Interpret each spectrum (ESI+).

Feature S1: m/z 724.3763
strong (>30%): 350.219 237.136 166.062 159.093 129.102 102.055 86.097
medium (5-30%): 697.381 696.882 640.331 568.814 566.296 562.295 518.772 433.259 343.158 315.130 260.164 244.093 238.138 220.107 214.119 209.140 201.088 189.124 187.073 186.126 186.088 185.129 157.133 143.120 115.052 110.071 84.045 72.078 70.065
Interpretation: Fragments with one fitting formula: 143.120 C7H15N2O+, 102.055 C4H8NO2+, 86.097 C5H12N+, 84.045 C4H6NO+, 70.065 C4H8N+. Formula: undetermined. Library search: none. Retention time: 223 s.

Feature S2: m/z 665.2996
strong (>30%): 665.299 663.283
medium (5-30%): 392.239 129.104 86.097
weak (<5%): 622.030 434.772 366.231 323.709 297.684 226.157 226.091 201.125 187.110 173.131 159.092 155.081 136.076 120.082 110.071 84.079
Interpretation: Fragments with one fitting formula: 120.082 C8H10N+, 86.097 C5H12N+. Formula: undetermined. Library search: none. Retention time: 228 s.

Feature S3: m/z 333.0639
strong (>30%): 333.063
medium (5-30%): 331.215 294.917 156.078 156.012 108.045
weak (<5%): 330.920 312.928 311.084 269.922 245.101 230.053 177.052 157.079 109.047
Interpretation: Tentatively Sulfadimethoxine, COc1cc(NS(=O)(=O)c2ccc(N)cc2)nc(OC)n1 or a related isomer (C12H14N4O4S, [M+Na]+). Likely class: Benzene and substituted derivatives. A better scan would help confirm this. Estimated probability 0.59. Retention time: 230 s.
Structure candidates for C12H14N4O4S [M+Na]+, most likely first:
- Sulfadimethoxine, COc1cc(NS(=O)(=O)c2ccc(N)cc2)nc(OC)n1: 0.37
- Sulfadoxine, COc1ncnc(NS(=O)(=O)c2ccc(N)cc2)c1OC: 0.27
- sulphamoprine, COc1cc(OC)nc(NS(=O)(=O)c2ccc(N)cc2)n1: 0.07
- other: 0.29
Peaks:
- 108.045 = C6H6NO+
- 156.012 = C6H6NO2S+ (loss of C6H8N3NaO2)
- 177.052 = C8H10NaO3+ (loss of C4H4N4OS)
- 230.053 = C9H9N3NaO3+ (loss of C3H5NOS)
- 245.101 = C10H14N4NaO2+ (loss of C2O2S)
- 333.063 = C12H14N4NaO4S+ precursor

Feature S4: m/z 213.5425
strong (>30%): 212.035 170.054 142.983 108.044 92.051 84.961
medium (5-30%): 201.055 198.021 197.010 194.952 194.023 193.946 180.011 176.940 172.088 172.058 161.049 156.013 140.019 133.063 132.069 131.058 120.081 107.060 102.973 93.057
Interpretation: Formula: undetermined. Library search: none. Retention time: 230 s.

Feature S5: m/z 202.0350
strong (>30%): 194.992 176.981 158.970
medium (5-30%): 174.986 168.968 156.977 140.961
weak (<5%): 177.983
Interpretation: Likely inorganic or metal-containing ion. Estimated probability 0.80. Retention time: 232 s.

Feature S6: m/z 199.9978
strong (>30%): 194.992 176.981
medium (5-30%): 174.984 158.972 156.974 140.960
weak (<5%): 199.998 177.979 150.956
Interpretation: Likely inorganic or metal-containing ion. Estimated probability 0.80. Retention time: 233 s.

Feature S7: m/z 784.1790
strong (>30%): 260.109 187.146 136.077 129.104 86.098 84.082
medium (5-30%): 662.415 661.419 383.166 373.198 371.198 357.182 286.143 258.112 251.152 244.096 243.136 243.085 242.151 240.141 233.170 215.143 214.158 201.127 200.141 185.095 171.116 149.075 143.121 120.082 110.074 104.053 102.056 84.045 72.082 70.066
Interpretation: Fragments with one fitting formula: 136.077 C8H10NO+, 129.104 C6H13N2O+, 120.082 C8H10N+, 102.056 C4H8NO2+, 86.098 C5H12N+, 84.082 C5H10N+, 84.045 C4H6NO+, 72.082 C4H10N+, 70.066 C4H8N+. Formula: undetermined. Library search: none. Retention time: 236 s.

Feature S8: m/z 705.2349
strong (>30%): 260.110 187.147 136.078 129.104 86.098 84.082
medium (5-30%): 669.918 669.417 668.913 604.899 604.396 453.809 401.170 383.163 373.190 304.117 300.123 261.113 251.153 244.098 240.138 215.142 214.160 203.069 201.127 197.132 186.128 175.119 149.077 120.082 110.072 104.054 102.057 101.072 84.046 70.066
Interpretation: Fragments with one fitting formula: 120.082 C8H10N+, 102.057 C4H8NO2+, 101.072 C4H9N2O+, 86.098 C5H12N+, 84.082 C5H10N+, 84.046 C4H6NO+, 70.066 C4H8N+. Formula: undetermined. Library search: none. Retention time: 237 s.

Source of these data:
Organism: Mus musculus
MS platform: impact
Preparation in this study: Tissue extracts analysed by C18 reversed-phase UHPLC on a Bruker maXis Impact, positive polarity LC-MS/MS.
Method: C18 RP-UHPLC positive maXis Impact
Treatment: Trichomonas colonization
Material: cervix
Repository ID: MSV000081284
